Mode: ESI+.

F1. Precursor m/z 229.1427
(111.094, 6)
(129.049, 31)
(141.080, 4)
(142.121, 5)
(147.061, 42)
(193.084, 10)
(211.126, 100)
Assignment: Ion formula probably C12H21O4+. A better scan would help confirm this. Some main peaks are unassigned, so the spectrum may be mixed. Elutes at 288 s.

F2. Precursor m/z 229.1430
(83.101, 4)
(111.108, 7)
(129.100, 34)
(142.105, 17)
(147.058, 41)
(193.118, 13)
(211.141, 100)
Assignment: Ion formula probably C12H21O4+. A better scan would help confirm this. Some main peaks are unassigned, so the spectrum may be mixed. Elutes at 222 s.

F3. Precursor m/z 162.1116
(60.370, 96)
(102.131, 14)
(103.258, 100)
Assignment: Ion formula probably C7H16NO3+. A better scan would help confirm this. Some main peaks are unassigned, so the spectrum may be mixed. Elutes at 114 s.

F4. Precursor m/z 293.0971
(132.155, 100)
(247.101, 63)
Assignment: Ion formula C10H17N2O8+; adduct and structure open. A better scan would help confirm this. Some main peaks are unassigned, so the spectrum may be mixed. Elutes at 119 s.

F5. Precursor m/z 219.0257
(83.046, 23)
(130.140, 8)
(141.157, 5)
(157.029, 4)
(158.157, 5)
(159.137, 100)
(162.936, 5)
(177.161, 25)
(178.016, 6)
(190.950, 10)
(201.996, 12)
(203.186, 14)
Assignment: Likely inorganic or metal-containing ion. A better scan would help confirm this. Elutes at 115 s.

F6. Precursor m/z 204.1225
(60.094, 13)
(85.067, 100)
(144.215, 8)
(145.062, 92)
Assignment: Ion formula probably C9H18NO4+. A better scan would help confirm this. Some main peaks are unassigned, so the spectrum may be mixed. Elutes at 161 s.

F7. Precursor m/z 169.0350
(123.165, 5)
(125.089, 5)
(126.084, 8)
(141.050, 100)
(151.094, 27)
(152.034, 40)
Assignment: Ion formula probably C5H5N4O3+. A better scan would help confirm this. Some main peaks are unassigned, so the spectrum may be mixed. Elutes at 184 s.

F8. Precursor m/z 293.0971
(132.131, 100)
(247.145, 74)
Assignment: Ion formula probably C10H17N2O8+. This ion alone may not settle the call. Some main peaks are unassigned, so the spectrum may be mixed. Elutes at 219 s.

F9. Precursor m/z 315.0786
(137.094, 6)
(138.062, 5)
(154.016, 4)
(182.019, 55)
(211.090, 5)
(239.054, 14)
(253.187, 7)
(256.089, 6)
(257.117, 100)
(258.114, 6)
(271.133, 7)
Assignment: Ion formula probably C10H16N2NaO8+. A better scan would help confirm this. Some main peaks are unassigned, so the spectrum may be mixed. Elutes at 123 s.

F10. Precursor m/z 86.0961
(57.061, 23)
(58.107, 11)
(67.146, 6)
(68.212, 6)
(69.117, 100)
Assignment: Ion formula probably C5H12N+. A better scan would help confirm this. Some main peaks are unassigned, so the spectrum may be mixed. Elutes at 298 s.

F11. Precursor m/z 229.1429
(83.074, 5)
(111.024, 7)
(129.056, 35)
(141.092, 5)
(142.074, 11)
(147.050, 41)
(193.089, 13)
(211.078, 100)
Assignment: Ion formula probably C12H21O4+. A better scan would help confirm this. Some main peaks are unassigned, so the spectrum may be mixed. Elutes at 248 s.

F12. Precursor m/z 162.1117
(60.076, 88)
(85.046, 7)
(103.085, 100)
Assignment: Ion formula C7H16NO3+; adduct and structure open. A better scan would help confirm this. Some main peaks are unassigned, so the spectrum may be mixed. Elutes at 116 s.

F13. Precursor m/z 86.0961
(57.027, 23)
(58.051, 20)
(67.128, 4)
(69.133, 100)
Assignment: Ion formula probably C5H12N+. A better scan would help confirm this. Some main peaks are unassigned, so the spectrum may be mixed. Elutes at 303 s.

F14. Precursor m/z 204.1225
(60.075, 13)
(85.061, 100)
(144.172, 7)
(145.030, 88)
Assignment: Ion formula probably C9H18NO4+. A better scan would help confirm this. Some main peaks are unassigned, so the spectrum may be mixed. Elutes at 158 s.

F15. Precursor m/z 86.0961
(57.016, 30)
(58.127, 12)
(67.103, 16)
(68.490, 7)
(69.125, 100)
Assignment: Ion formula probably C5H12N+. A better scan would help confirm this. Some main peaks are unassigned, so the spectrum may be mixed. Elutes at 300 s.

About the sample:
Organism or sample type: Homo sapiens
Acquired on: LTQ Orbitrap Velos (Thermo Scientific)
Material: maternal plasma
Dataset: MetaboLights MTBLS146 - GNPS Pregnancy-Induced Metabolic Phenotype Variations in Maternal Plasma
